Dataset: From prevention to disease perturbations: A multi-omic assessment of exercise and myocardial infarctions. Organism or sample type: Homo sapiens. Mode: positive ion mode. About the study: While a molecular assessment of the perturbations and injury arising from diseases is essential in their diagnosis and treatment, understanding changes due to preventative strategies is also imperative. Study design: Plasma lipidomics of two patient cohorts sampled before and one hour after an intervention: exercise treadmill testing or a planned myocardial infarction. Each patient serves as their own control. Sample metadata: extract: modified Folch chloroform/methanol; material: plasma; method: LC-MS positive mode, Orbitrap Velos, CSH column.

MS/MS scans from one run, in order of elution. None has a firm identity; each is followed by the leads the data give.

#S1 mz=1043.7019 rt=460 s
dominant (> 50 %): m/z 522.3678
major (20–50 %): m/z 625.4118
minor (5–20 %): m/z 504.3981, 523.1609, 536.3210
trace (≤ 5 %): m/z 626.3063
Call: The ion is C52H105N2O14P2+. A better scan would help confirm this. Some main peaks are unassigned, so the spectrum may be mixed.

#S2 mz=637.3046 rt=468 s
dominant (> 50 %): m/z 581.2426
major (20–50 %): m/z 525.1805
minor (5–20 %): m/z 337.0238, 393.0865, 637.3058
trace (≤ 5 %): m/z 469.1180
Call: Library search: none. Formula candidates: C29H49O15+, score 0.89. Top candidate: [M+H]+ of C29H48O15. Assuming C29H49O15+: peaks explained: 581.2426 C25H41O15+, 525.1805 C21H33O15+, 469.1180 C17H25O15+, 393.0865 C11H21O15+, 337.0238 C7H13O15+. Neutral losses: C4H8 to 581.2426.

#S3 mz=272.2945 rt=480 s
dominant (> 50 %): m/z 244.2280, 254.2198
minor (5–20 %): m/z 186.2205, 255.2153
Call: Best ion formula, uncertain: C17H38NO+. A better scan would help confirm this. Some main peaks are unassigned, so the spectrum may be mixed.

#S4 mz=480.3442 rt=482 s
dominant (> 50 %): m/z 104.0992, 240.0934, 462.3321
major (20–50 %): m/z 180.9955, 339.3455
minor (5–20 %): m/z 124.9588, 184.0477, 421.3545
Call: Best ion formula, uncertain: C24H51NO6P+. A better scan would help confirm this.

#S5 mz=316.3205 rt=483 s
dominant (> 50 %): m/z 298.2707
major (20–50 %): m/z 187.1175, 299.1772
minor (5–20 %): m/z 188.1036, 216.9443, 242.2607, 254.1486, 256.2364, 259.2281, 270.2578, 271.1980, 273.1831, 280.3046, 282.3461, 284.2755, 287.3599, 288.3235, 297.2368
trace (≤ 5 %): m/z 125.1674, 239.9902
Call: Best ion formula, uncertain: C19H42NO2+. Some main peaks are unassigned, so the spectrum may be mixed.

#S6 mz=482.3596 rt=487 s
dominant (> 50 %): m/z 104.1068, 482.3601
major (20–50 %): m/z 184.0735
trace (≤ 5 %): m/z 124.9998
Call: Fragments: 184.0735 C5H15NO4P+, 124.9998 C2H6O4P+, 104.1068 C5H14NO+. Likely the lipid LPC O-16:0 (C24H52NO6P, [M+H]+). Estimated probability 0.84.

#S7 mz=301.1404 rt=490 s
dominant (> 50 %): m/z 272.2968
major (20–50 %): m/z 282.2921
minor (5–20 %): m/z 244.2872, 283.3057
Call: Best ion formula, uncertain: C16H22NaO4+. This ion alone may not settle the call. Some main peaks are unassigned, so the spectrum may be mixed.

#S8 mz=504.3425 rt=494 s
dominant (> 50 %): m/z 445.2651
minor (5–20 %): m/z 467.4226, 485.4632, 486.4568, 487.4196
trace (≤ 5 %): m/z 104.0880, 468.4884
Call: The ion is C24H52NNaO6P+. A better scan would help confirm this.
